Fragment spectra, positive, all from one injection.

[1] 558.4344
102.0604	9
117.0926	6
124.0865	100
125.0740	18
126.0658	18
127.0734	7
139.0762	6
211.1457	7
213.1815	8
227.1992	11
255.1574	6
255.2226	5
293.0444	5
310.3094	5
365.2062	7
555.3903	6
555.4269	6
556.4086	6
By mass alone: 139.0762 C8H11O2+, 124.0865 C6H10N3+. No confident formula. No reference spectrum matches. Retention 9.0 min.

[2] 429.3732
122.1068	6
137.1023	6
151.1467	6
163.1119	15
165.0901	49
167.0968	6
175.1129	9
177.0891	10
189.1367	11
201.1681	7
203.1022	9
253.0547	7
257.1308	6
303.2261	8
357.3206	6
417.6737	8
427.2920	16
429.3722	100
Tentative composition C29H49O2+. Retention 9.1 min.

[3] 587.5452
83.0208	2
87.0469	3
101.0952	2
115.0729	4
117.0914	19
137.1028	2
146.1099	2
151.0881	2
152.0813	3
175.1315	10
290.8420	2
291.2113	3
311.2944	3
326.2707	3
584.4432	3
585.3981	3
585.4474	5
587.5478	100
Tentative composition C36H72N2NaO2+. Another ion of the same compound would help confirm this. Retention 9.1 min.

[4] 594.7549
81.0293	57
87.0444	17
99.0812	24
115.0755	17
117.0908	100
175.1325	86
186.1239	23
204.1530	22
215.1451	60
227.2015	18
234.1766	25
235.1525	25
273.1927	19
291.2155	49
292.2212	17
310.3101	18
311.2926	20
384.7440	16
By mass alone: 115.0755 C6H11O2+, 99.0812 C6H11O+, 87.0444 C4H7O2+. No confident formula. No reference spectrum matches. Retention 9.1 min.

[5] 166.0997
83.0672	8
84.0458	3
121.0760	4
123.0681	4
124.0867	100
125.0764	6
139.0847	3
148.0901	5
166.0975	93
Ion C8H12N3O+, likely [M+H]+ of C8H11N3O; structure open. Retention 9.1 min.
Structure candidates for C8H11N3O [M+H]+, most likely first: CC(=O)Nc1ccc(C)c(N)n1 (in silico): 8%; N-(2,4-diaminophenyl)acetamide, CC(=O)Nc1ccc(N)cc1N: 8%; CC(=O)Nc1nc(N)ccc1C (in silico): 4%; CC(=O)Nc1cc(C)cc(N)n1 (in silico): 4%; something else: 76%
Peak assignments: 124.0867 = C6H10N3+ (C2H2O lost); 166.0975 = precursor

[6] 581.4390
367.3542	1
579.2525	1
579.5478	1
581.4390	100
Tentative composition C32H62NaO7+. Another ion of the same compound would help confirm this. Retention 9.2 min.

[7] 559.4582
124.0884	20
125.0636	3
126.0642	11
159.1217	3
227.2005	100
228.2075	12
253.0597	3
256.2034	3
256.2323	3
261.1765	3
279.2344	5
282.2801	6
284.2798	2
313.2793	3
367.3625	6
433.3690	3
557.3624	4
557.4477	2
Ion C32H63O7+, likely [M+H]+ of C32H62O7; structure open. This scan alone may not settle the call. Retention 9.2 min.
Structure candidates, most likely first: CCCCCCCCCCCC(=O)OCCOCCOCCOCCOC(=O)CCCCCCCCCCC as [M+H]+: 45%; CCCCCCCCCCCC(=O)OCCOCCOCCOCCOCCOCCOCCCCCCCC as [M+H-H2O]+: 7%; something else: 48%
Peak assignments: 227.2005 = C14H27O2+

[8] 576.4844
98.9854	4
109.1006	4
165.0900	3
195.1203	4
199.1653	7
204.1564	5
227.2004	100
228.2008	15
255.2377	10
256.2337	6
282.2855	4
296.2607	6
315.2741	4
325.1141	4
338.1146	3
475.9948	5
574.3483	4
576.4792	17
Tentative composition C32H66NO7+. This scan alone may not settle the call. Retention 9.2 min.
Structure candidates for C32H62O7 [M+NH4]+, most likely first: CCCCCCCCCCCC(=O)OCCOCCOCCOCCOC(=O)CCCCCCCCCCC: 13%; something else: 87%
Peak assignments: 109.1006 = C8H13+; 227.2004 = C14H27O2+; 576.4792 = precursor

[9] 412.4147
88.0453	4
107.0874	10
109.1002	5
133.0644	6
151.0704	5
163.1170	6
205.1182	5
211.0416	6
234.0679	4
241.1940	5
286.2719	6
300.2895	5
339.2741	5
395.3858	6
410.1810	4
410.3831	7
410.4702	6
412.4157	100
Tentative composition C26H54NO2+. Retention 9.2 min.

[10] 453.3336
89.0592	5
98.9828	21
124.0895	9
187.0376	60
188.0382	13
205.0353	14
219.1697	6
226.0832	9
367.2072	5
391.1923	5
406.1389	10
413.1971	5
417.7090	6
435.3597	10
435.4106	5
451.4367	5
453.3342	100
Tentative composition C30H45O3+. This scan alone may not settle the call. Retention 9.2 min.

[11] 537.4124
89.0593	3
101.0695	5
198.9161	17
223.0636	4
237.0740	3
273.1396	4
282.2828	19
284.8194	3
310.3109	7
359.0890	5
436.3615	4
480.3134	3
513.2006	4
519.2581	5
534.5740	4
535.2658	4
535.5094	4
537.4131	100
Tentative composition C30H58NaO6+. Another ion of the same compound would help confirm this. Retention 9.3 min.

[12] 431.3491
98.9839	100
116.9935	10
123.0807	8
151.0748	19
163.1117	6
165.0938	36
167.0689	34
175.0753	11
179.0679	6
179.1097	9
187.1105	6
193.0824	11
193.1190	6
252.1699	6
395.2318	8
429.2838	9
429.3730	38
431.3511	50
Tentative composition C28H47O3+. This scan alone may not settle the call. Much of the strong signal is not assigned to this ion. Retention 9.3 min.

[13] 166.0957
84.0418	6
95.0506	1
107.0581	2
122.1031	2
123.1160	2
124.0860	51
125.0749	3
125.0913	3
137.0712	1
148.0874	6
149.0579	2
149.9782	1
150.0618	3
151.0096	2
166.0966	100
Losses from the precursor: C2H2O to 124.0860. By mass alone: 124.0860 C6H10N3+. No confident formula. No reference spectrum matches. Retention 9.3 min.

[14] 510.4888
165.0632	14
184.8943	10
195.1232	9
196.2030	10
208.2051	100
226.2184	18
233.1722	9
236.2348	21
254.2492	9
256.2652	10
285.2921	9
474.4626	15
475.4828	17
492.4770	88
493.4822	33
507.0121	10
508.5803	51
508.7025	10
Ion C32H64NO3+, likely [M+H]+ of C32H63NO3; structure open. Retention 9.3 min.
Peak assignments: 208.2051 = C14H26N+; 254.2492 = C16H32NO+; 492.4770 = C32H62NO2+ (H2O lost)

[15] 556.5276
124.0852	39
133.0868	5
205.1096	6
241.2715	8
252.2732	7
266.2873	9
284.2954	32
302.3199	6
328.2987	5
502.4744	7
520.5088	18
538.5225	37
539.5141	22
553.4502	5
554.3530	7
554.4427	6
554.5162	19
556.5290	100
Tentative composition C34H70NO4+. Retention 9.4 min.

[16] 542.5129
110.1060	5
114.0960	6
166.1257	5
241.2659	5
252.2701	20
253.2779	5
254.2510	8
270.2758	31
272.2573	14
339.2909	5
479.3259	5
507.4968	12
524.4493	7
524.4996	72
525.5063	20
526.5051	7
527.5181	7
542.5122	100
Ion formula C33H68NO4+; adduct and structure open. This scan alone may not settle the call. Retention 9.4 min.

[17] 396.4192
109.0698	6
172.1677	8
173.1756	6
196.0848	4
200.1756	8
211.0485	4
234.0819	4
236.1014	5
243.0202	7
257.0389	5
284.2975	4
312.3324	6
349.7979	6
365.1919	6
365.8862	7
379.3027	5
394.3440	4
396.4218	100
Tentative composition C26H54NO+. Retention 9.4 min.

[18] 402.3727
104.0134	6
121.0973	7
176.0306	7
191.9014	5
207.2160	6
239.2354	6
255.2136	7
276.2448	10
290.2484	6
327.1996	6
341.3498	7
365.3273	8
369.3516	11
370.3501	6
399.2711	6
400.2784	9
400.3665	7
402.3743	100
Tentative composition C27H48NO+. Retention 9.4 min.

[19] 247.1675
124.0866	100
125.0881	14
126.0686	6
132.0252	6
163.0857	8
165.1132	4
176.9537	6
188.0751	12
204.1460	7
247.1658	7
Ion formula C12H19N6+; adduct and structure open. This scan alone may not settle the call. Retention 9.5 min.
Peak assignments: 124.0866 = C6H10N3+ (C6H9N3 lost); 165.1132 = C8H13N4+ (C4H6N2 lost); 247.1658 = precursor

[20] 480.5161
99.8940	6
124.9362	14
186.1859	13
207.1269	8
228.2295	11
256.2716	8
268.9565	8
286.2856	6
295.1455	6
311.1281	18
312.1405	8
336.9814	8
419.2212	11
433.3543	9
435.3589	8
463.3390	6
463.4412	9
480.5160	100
Tentative composition C32H66NO+. This scan alone may not settle the call. Retention 9.5 min.

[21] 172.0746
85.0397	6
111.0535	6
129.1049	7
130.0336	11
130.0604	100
Tentative composition C11H10NO+. This scan alone may not settle the call. Much of the strong signal is not assigned to this ion. Retention 9.5 min.

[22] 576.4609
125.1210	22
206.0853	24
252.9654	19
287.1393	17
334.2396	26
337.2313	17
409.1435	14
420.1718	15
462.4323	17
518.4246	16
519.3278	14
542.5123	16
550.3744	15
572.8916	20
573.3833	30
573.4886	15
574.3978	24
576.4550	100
Tentative composition C33H63NNaO5+. Another ion of the same compound would help confirm this. Retention 9.5 min.

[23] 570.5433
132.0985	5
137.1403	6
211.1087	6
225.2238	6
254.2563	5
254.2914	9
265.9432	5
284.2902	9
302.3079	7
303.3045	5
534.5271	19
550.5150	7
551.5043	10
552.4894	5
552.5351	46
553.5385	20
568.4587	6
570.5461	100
Tentative composition C35H72NO4+. Retention 9.6 min.

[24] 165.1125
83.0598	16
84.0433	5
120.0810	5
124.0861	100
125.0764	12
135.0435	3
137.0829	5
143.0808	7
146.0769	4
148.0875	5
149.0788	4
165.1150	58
Candidate ion formulas, none certain: C8H13N4+ (66% of fragment height). Assuming C8H13N4+: peaks explained: 148.0875 C8H10N3+, 137.0829 C6H9N4+, 124.0861 C6H10N3+, 83.0598 C4H7N2+. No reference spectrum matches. Retention 9.6 min.

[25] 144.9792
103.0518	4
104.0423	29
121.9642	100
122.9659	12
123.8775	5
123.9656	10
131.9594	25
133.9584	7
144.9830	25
Likely inorganic or metal-containing ion. Retention 9.7 min.

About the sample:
Species: Homo sapiens
Acquired on: maXis
Study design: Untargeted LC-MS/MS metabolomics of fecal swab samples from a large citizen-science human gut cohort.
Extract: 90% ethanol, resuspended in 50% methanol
Material: feces
Clinical group: healthy
Study: AmericanGut3K dataset
MassIVE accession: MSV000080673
